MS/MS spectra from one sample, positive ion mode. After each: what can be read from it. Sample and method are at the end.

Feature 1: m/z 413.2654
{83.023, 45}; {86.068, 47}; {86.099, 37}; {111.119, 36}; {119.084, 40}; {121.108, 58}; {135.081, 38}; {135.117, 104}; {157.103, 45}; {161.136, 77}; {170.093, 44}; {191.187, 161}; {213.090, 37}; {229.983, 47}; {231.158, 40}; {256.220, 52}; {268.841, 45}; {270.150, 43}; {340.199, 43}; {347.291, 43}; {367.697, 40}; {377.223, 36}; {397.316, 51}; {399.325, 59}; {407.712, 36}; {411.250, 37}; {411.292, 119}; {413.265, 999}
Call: Best ion formula, uncertain: C24H38NaO4+. This scan alone may not settle the call. RT 6.4 min.

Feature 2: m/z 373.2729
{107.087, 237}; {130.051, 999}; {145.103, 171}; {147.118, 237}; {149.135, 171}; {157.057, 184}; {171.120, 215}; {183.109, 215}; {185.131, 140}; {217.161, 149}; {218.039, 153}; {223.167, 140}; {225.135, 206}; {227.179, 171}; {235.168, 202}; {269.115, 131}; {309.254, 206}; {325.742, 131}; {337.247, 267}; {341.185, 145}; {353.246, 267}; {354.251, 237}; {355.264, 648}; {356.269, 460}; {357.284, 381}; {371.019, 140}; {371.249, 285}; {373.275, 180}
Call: Precursor loses H2O to 355.264. Low-mass fragments fit 147.118 C11H15+, 145.103 C11H13+. RT 6.4 min.

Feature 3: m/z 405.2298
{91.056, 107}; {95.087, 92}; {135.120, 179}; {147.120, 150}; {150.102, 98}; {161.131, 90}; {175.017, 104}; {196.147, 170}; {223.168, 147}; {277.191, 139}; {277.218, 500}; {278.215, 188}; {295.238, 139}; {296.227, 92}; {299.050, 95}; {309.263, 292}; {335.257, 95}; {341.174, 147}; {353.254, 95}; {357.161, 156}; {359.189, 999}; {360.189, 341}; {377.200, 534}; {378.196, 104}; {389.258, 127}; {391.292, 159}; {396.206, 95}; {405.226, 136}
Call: Precursor loses C2H4 to 377.200, C2H6O to 359.189. Low-mass fragments fit 150.102 C8H12N3+. RT 6.5 min.

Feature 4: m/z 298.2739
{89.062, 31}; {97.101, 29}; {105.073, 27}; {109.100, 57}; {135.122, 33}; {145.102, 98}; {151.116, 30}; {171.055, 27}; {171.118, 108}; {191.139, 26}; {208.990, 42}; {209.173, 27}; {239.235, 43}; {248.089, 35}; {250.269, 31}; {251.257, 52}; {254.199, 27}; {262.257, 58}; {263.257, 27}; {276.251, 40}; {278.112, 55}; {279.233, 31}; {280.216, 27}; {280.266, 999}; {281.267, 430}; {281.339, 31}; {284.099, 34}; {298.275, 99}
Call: Best ion formula, uncertain: C18H36NO2+. RT 6.5 min.

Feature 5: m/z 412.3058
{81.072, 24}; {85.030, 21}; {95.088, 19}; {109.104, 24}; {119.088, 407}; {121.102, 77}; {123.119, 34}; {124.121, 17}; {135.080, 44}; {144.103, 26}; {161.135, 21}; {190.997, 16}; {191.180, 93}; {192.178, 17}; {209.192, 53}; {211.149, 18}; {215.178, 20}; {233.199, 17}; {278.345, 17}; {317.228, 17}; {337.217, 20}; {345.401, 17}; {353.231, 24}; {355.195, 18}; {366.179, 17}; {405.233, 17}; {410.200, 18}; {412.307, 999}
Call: Best ion formula, uncertain: C23H42NO5+. RT 6.5 min.

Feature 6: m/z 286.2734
{83.095, 30}; {95.088, 35}; {97.105, 26}; {107.089, 19}; {115.059, 23}; {131.009, 32}; {135.081, 23}; {142.126, 20}; {149.128, 20}; {177.128, 23}; {182.191, 24}; {191.179, 26}; {197.192, 40}; {238.257, 95}; {239.258, 45}; {250.252, 122}; {251.255, 31}; {252.203, 23}; {252.249, 23}; {263.007, 21}; {263.084, 20}; {268.225, 83}; {268.264, 999} = C17H34NO+ (loss of H2O); {268.320, 21}; {269.270, 202}; {270.272, 58}; {275.140, 38}; {276.879, 23}
Call: Ion C17H36NO2+, likely [M+H]+ of C17H35NO2; structure open. This scan alone may not settle the call. Confidence 0.77. RT 6.6 min.

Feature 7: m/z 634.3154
{76.024, 58}; {93.072, 57}; {117.071, 64} = C9H9+; {130.050, 46} = C5H8NO3+; {131.087, 56} = C10H11+; {142.031, 39}; {144.012, 40} = C5H6NO2S+; {145.062, 93} = C5H9N2O3+; {145.104, 59}; {157.101, 55} = C12H13+; {159.119, 39}; {162.023, 300} = C5H8NO3S+; {179.050, 327}; {227.184, 55} = C14H27S+; {233.056, 128} = C11H9N2O4+; {249.175, 39}; {304.161, 41} = C17H24N2OS+•; {308.095, 53} = C15H18NO4S+; {367.264, 41}; {402.251, 46} = C20H36NO7+; {505.274, 218} = C27H41N2O5S+; {506.277, 115}; {559.294, 45}; {598.367, 40}; {631.354, 45}; {632.308, 43}; {632.352, 134}; {634.319, 999} = precursor
Call: Best ion formula, uncertain: C32H48N3O8S+. Likely class: Carboxylic acids and derivatives. Confidence 0.55. RT 6.6 min.
Ranked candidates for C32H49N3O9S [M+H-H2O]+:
  CCCCCCCc1ccc(CC=CC(SCC(NC(=O)CCC(N)C(=O)O)C(=O)NCC(=O)O)C(O)CCCC(=O)O)cc1 (7%)
  CCCCCCCc1ccccc1CC=CC(SCC(NC(=O)CCC(N)C(=O)O)C(=O)NCC(=O)O)C(O)CCCC(=O)O (5%)
  none of these (88%)

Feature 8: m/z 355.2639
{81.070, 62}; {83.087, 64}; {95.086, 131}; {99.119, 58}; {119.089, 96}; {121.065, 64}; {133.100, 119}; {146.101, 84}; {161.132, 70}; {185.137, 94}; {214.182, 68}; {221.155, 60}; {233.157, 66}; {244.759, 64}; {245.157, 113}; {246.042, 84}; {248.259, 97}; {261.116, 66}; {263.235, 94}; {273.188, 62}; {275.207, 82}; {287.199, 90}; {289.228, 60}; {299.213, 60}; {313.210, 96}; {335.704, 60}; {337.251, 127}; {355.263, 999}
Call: Best ion formula, uncertain: C24H35O2+. RT 6.6 min.

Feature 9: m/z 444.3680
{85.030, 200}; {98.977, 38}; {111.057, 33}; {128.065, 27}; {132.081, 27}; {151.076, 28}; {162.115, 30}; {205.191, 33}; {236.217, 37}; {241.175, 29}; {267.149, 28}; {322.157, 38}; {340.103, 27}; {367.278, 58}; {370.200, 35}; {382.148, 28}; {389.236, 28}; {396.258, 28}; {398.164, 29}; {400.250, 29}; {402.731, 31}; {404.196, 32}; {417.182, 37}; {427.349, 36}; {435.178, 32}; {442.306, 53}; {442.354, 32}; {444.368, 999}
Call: Ion formula C25H50NO5+; adduct and structure open. This scan alone may not settle the call. RT 6.7 min.

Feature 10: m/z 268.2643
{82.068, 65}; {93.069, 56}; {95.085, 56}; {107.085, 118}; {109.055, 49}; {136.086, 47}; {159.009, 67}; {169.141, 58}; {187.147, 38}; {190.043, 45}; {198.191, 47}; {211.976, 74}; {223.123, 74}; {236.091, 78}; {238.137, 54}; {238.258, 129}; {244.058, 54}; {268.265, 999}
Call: Best ion formula, uncertain: C17H34NO+. This scan alone may not settle the call. RT 6.7 min.

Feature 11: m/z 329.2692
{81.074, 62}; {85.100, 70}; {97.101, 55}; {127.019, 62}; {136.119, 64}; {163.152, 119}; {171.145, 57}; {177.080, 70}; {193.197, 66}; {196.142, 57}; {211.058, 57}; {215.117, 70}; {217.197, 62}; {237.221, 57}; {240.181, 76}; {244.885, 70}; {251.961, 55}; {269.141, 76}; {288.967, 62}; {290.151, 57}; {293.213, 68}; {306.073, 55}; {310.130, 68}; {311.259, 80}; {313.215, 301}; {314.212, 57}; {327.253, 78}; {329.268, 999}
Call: Best ion formula, uncertain: C19H37O4+. RT 6.7 min.

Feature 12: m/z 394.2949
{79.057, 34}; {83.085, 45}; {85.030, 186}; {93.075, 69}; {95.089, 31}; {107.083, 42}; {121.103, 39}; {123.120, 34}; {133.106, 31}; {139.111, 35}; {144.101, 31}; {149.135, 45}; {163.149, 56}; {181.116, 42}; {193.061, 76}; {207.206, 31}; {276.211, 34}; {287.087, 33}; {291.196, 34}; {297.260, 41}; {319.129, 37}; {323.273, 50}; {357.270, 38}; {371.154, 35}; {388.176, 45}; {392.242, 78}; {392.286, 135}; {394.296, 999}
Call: Best ion formula, uncertain: C23H40NO4+. RT 6.7 min.

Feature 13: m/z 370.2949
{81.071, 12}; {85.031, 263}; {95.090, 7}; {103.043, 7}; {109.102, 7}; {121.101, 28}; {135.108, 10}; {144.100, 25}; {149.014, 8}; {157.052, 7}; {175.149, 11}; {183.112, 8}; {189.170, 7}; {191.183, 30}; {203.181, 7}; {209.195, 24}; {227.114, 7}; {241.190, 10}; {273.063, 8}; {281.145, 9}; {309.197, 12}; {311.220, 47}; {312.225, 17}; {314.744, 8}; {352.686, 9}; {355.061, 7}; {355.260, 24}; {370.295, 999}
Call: Ion formula C21H40NO4+; adduct and structure open. This scan alone may not settle the call. RT 6.7 min.

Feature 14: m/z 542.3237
{86.097, 20}; {125.002, 44}; {146.983, 58}; {149.099, 10}; {184.074, 999} = C5H15NO4P+; {185.075, 44}; {187.149, 10}; {243.216, 11}; {258.111, 16}; {335.260, 40}; {481.231, 49}; {524.307, 12}; {539.270, 11}; {540.308, 182}; {542.326, 454} = precursor
Call: Ion formula C28H49NO7P+; adduct and structure open. Confidence 1.00. RT 6.9 min.

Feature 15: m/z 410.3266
{95.088, 65}; {122.026, 138}; {130.090, 81}; {137.136, 45}; {147.119, 78}; {161.133, 96} = C12H17+; {175.114, 47}; {175.148, 63} = C13H19+; {177.159, 75}; {187.148, 178} = C14H19+; {195.133, 130}; {201.167, 49}; {203.181, 47} = C15H23+; {221.157, 71}; {247.177, 47}; {249.184, 89}; {251.189, 58}; {275.191, 47}; {316.898, 55}; {329.253, 60}; {335.284, 54}; {339.255, 47} = C20H35O4+ (loss of C4H9N); {343.218, 47}; {357.279, 999} = C24H37O2+ (loss of 2 H2O + NH3); {358.279, 298}; {375.290, 71} = C24H39O3+ (loss of H2O + NH3); {403.272, 47}; {408.175, 62}
Call: [M+NH4]+ of C24H40O4; a weak lead is ChenoDeoxyCholic acid, CC(CCC(=O)O)C1CCC2C3C(O)CC4CC(O)CCC4(C)C3CCC12C or something close to it. Likely class: Steroids and steroid derivatives. Confidence 0.56. RT 6.9 min.

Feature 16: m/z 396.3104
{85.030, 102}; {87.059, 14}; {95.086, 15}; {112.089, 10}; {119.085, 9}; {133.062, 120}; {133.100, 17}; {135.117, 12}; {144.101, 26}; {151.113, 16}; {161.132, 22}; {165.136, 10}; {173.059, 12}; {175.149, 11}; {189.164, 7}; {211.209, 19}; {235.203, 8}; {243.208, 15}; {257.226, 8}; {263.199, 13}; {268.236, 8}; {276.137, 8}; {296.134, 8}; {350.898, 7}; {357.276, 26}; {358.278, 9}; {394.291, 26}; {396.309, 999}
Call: Low-mass fragments fit 151.113 C10H15O+, 135.117 C10H15+, 119.085 C9H11+, 95.086 C7H11+. RT 7.0 min.

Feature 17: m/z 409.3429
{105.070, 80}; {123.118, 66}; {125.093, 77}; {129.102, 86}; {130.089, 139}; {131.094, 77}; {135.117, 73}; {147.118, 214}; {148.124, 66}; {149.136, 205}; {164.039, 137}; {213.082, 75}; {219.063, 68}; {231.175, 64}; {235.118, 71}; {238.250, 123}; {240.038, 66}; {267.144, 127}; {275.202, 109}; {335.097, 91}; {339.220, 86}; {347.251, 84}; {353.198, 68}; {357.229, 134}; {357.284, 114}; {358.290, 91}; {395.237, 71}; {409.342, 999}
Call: Ion formula C24H45N2O3+; adduct and structure open. This scan alone may not settle the call. RT 7.0 min.

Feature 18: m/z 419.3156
{109.101, 119} = C8H13+; {119.087, 110} = C9H11+; {121.101, 195} = C9H13+; {131.083, 103}; {133.062, 177}; {147.117, 269} = C11H15+; {159.118, 333} = C12H15+; {161.133, 175} = C12H17+; {173.134, 214} = C13H17+; {175.148, 126}; {185.130, 115}; {199.149, 156} = C15H19+; {209.123, 101}; {213.164, 133} = C16H21+; {215.180, 188} = C16H23+; {227.189, 108}; {265.201, 110}; {319.241, 99}; {337.252, 418}; {355.263, 181} = C24H35O2+ (loss of C2H8O2); {381.243, 99}; {383.297, 799} = C26H39O2+ (loss of 2 H2O); {384.293, 110}; {399.314, 191}; {401.306, 999} = C26H41O3+ (loss of H2O); {402.305, 193}; {417.283, 94}; {419.315, 500} = precursor
Call: Ion C26H43O4+, likely [M+H]+ of C26H42O4; structure open. Likely class: Steroids and steroid derivatives. Confidence 0.84. RT 7.0 min.

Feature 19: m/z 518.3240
{83.093, 13}; {86.100, 29}; {88.041, 16}; {97.066, 16}; {97.102, 39}; {104.109, 347}; {125.002, 52}; {146.984, 29}; {173.021, 21}; {184.073, 564} = C5H15NO4P+; {185.079, 53}; {282.281, 17}; {311.257, 28}; {337.193, 13}; {337.273, 999} = C21H37O3+; {338.281, 77}; {350.270, 31}; {414.210, 16}; {457.232, 345}; {458.234, 50}; {463.271, 14}; {500.312, 26}; {501.311, 33}; {504.275, 13}; {515.282, 19}; {516.219, 18}; {516.307, 794}; {518.324, 785} = precursor
Call: Ion C26H49NO7P+, likely [M+H]+ of C26H48NO7P; structure open. Likely class: Glycerophospholipids. Confidence 0.99. RT 7.1 min.

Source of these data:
Organism or sample type: Mus musculus
Mass spectrometer: maXis
Antibiotics: none
Material: feces
Health: SI, NASH, obese, CD8KO
Genotype: Cd8a knockout
Time: 11 months
Strain: C57Bl/6
Treatment: high-fat diet
Extract: ethanol-water (9:1)
Method: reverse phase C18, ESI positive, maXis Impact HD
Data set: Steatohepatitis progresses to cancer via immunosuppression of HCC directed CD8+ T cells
